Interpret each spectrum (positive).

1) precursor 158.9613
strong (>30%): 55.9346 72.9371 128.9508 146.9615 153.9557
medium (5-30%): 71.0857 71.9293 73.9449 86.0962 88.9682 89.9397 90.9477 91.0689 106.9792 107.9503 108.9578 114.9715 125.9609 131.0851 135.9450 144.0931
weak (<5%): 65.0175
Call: Reads as inorganic or metal-containing ion. Retention 4.3 min.

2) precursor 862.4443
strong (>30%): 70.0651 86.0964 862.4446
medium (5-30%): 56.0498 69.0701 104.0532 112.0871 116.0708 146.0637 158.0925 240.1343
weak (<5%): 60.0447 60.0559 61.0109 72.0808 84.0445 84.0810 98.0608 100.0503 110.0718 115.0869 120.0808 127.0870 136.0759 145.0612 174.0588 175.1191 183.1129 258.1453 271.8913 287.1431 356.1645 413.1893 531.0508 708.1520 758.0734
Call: Low-mass fragments fit 158.0925 C6H12N3O2+, 116.0708 C5H10NO2+, 112.0871 C5H10N3+, 86.0964 C5H12N+, 70.0651 C4H8N+, 69.0701 C5H9+, 56.0498 C3H6N+. Retention 4.3 min.

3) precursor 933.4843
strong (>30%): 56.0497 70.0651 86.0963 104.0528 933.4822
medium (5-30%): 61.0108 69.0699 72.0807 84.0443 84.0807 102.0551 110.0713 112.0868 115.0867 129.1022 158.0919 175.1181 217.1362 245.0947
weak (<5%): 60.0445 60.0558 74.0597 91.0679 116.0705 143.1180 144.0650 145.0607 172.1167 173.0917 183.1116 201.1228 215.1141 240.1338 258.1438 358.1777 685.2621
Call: Best ion formula, uncertain: C46H65N10O11+. Another ion of the same compound would help confirm this. Retention 4.3 min.
Peaks: 933.4822: precursor; 201.1228: C9H17N2O3+; 175.1181: C6H15N4O2+; 158.0919: C6H12N3O2+; 143.1180: C7H15N2O+; 129.1022: C6H13N2O+; 116.0705: C5H10NO2+; 115.0867: C5H11N2O+; 112.0868: C5H10N3+; 110.0713: C5H8N3+; 102.0551: C4H8NO2+; 86.0963: C5H12N+; 84.0807: C5H10N+; 84.0443: C4H6NO+; 72.0807: C4H10N+; 70.0651: C4H8N+; 69.0699: C5H9+; 56.0497: C3H6N+

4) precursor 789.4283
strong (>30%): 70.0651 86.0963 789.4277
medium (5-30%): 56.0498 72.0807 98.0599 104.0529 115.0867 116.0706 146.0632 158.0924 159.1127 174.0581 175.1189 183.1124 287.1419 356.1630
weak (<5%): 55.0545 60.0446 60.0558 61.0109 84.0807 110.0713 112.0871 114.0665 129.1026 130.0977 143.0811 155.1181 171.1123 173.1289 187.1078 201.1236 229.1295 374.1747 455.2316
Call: Best ion formula, uncertain: C33H61N10O10S+. Retention 4.3 min.
Peaks: 789.4277: precursor; 187.1078: C8H15N2O3+; 175.1189: C6H15N4O2+; 174.0581: C7H12NO2S+; 159.1127: C7H15N2O2+; 158.0924: C6H12N3O2+; 146.0632: C6H12NOS+; 116.0706: C5H10NO2+; 115.0867: C5H11N2O+; 112.0871: C5H10N3+; 104.0529: C4H10NS+; 98.0599: C5H8NO+; 86.0963: C5H12N+; 72.0807: C4H10N+; 70.0651: C4H8N+; 56.0498: C3H6N+

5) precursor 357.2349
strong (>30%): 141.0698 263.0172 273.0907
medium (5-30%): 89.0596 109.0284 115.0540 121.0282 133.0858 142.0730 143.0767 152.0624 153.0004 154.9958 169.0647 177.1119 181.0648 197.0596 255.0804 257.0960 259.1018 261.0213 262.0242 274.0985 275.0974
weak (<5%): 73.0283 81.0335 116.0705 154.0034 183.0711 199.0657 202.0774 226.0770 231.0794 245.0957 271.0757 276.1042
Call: Low-mass fragments fit 141.0698 C11H9+, 133.0858 C6H13O3+, 115.0540 C9H7+, 109.0284 C6H5O2+, 89.0596 C4H9O2+. Retention 4.5 min.

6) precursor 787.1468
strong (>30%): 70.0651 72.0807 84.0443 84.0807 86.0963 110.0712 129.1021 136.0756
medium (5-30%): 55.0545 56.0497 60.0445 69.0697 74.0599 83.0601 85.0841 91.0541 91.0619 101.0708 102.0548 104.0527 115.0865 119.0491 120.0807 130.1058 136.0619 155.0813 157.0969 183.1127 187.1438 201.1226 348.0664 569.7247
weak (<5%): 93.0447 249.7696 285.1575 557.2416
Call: Low-mass fragments fit 157.0969 C7H13N2O2+, 155.0813 C7H11N2O2+, 136.0756 C8H10NO+, 136.0619 C5H6N5+, 129.1021 C6H13N2O+, 120.0807 C8H10N+, 115.0865 C5H11N2O+, 110.0712 C5H8N3+, 102.0548 C4H8NO2+, 101.0708 C4H9N2O+, 91.0541 C7H7+, 86.0963 C5H12N+, 84.0807 C5H10N+, 84.0443 C4H6NO+, 83.0601 C4H7N2+, 74.0599 C3H8NO+, 72.0807 C4H10N+, 70.0651 C4H8N+, 69.0697 C5H9+, 60.0445 C2H6NO+, 56.0497 C3H6N+, 55.0545 C4H7+. Retention 4.5 min.

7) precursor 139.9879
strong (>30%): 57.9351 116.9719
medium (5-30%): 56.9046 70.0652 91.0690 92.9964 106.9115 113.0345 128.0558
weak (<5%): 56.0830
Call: No annotation. Retention 4.3 min.

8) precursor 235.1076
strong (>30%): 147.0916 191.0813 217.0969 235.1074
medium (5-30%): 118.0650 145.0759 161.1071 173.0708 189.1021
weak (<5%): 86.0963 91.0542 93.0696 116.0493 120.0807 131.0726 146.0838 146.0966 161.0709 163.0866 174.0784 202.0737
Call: Tentatively 4-(2-hydroxyethyl)-6,7-dimethyl-1H-quinoxaline-2,3-dione, Cc1cc2[nH]c(=O)c(=O)n(CCO)c2cc1C (C12H14N2O3, [M+H]+). Likely class: Diazanaphthalenes. Retention 4.2 min.
Possible structures for C12H14N2O3 [M+H]+ (probability): 0.59 4-(2-hydroxyethyl)-6,7-dimethyl-1H-quinoxaline-2,3-dione, Cc1cc2[nH]c(=O)c(=O)n(CCO)c2cc1C; 0.41 other
Peaks: 235.1074: precursor; 217.0969: C12H13N2O2+ (H2O lost); 191.0813: C10H11N2O2+ (C2H4O lost); 189.1021: C11H13N2O+ (CH2O2 lost); 173.0708: C10H9N2O+ (C2H6O2 lost); 161.1071: C10H13N2+ (C2H2O3 lost); 147.0916: C9H11N2+ (C3H4O3 lost); 145.0759: C9H9N2+ (C3H6O3 lost); 118.0650: C8H8N+

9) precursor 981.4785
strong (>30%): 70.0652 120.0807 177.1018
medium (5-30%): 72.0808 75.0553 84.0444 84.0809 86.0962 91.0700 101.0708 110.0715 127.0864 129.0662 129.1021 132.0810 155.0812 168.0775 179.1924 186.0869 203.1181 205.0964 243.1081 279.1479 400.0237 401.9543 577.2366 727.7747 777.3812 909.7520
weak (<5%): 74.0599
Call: Low-mass fragments fit 155.0812 C7H11N2O2+, 132.0810 C9H10N+, 129.1021 C6H13N2O+, 129.0662 C5H9N2O2+, 127.0864 C6H11N2O+, 120.0807 C8H10N+, 101.0708 C4H9N2O+, 86.0962 C5H12N+, 84.0809 C5H10N+, 84.0444 C4H6NO+, 75.0553 C2H7N2O+, 72.0808 C4H10N+, 70.0652 C4H8N+. Retention 4.5 min.

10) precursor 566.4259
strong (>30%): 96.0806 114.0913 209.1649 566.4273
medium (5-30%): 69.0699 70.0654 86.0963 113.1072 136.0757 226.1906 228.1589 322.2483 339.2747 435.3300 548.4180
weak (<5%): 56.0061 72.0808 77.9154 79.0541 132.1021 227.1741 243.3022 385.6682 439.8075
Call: Best ion formula, uncertain: C30H56N5O5+. Likely class: Lactams. Retention 4.4 min.
Possible structures for C30H55N5O5 [M+H]+ (probability): 0.48 O=C1CCCCCNC(=O)CCCCCNC(=O)CCCCCNC(=O)CCCCCNC(=O)CCCCCN1; 0.52 other
Peaks: 566.4273: precursor; 548.4180: C30H54N5O4+ (H2O lost); 339.2747: C18H35N4O2+; 322.2483: C18H32N3O2+; 228.1589: C12H22NO3+; 226.1906: C12H24N3O+; 209.1649: C12H21N2O+; 136.0757: C8H10NO+; 114.0913: C6H12NO+; 113.1072: C6H13N2+; 96.0806: C6H10N+; 86.0963: C5H12N+; 70.0654: C4H8N+; 69.0699: C5H9+

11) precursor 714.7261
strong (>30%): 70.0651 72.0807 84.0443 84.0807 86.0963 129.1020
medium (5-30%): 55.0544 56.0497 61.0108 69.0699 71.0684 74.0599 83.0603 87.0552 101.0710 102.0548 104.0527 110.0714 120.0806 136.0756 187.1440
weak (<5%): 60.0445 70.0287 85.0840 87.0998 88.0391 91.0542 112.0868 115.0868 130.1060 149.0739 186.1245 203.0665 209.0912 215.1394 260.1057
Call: Low-mass fragments fit 136.0756 C8H10NO+, 129.1020 C6H13N2O+, 120.0806 C8H10N+, 110.0714 C5H8N3+, 102.0548 C4H8NO2+, 101.0710 C4H9N2O+, 87.0552 C3H7N2O+, 86.0963 C5H12N+, 84.0807 C5H10N+, 84.0443 C4H6NO+, 83.0603 C4H7N2+, 74.0599 C3H8NO+, 72.0807 C4H10N+, 70.0651 C4H8N+, 69.0699 C5H9+, 56.0497 C3H6N+, 55.0544 C4H7+. Retention 4.4 min.

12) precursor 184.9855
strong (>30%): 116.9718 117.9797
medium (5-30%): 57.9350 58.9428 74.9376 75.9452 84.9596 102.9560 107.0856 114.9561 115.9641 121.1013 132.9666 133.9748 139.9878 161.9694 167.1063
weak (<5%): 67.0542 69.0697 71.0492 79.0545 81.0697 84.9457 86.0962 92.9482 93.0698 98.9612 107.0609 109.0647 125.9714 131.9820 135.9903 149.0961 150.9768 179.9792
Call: Reads as inorganic or metal-containing ion. Retention 4.3 min.

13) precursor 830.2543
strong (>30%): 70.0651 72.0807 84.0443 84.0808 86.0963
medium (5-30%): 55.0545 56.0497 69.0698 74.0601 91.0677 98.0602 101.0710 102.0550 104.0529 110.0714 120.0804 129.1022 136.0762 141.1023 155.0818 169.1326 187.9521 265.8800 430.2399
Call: Best ion formula, uncertain: C32H48NO24+. This scan alone may not settle the call. Retention 4.5 min.
Peaks: 69.0698: C5H9+; 55.0545: C4H7+

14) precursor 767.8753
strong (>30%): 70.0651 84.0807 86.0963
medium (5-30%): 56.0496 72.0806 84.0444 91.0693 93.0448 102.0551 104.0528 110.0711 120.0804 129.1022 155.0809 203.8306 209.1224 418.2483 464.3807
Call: Low-mass fragments fit 129.1022 C6H13N2O+, 120.0804 C8H10N+, 110.0711 C5H8N3+, 102.0551 C4H8NO2+, 93.0448 C5H5N2+, 86.0963 C5H12N+, 84.0807 C5H10N+, 84.0444 C4H6NO+, 72.0806 C4H10N+, 70.0651 C4H8N+, 56.0496 C3H6N+. Retention 4.4 min.

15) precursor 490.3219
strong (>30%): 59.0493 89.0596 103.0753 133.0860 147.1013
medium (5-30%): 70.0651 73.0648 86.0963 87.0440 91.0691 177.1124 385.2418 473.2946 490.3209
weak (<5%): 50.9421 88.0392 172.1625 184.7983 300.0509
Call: [M+NH4]+ of C21H44O11, probably COCCOCCOCCOCCOCCOCCOCCOCCOCCOCCO. Likely class: Organooxygen compounds. Retention 4.5 min.
Possible structures for C21H44O11 [M+NH4]+ (probability): 0.73 COCCOCCOCCOCCOCCOCCOCCOCCOCCOCCO; 0.27 other
Peaks: 490.3209: precursor; 473.2946: C21H45O11+ (NH3 lost); 385.2418: C17H37O9+; 177.1124: C8H17O4+; 147.1013: C7H15O3+ from *CCOCCOCCOC; 133.0860: C6H13O3+; 103.0753: C5H11O2+ from *CCOCCOC; 89.0596: C4H9O2+; 87.0440: C4H7O2+; 73.0648: C4H9O+; 59.0493: C3H7O+

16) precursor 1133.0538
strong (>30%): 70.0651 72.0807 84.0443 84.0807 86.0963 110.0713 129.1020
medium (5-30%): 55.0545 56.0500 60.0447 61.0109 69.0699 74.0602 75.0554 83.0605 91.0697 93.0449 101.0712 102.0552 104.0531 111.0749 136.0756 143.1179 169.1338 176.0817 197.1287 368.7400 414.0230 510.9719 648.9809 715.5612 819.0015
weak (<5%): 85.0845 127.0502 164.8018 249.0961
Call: Low-mass fragments fit 169.1338 C9H17N2O+, 143.1179 C7H15N2O+, 136.0756 C8H10NO+, 129.1020 C6H13N2O+, 110.0713 C5H8N3+, 102.0552 C4H8NO2+, 101.0712 C4H9N2O+, 93.0449 C5H5N2+, 86.0963 C5H12N+, 84.0807 C5H10N+, 84.0443 C4H6NO+, 83.0605 C4H7N2+, 75.0554 C2H7N2O+, 74.0602 C3H8NO+, 72.0807 C4H10N+, 70.0651 C4H8N+, 69.0699 C5H9+, 60.0447 C2H6NO+, 56.0500 C3H6N+, 55.0545 C4H7+. Retention 4.4 min.

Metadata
Source: Mus musculus
Mass spectrometer: Q Exactive
Preparation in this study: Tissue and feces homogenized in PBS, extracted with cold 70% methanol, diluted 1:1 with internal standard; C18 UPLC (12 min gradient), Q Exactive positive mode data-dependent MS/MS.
Genotype: wild type
Material: cecum
Extract: 70% methanol
Project: BAAT knockout mouse metabolome
MassIVE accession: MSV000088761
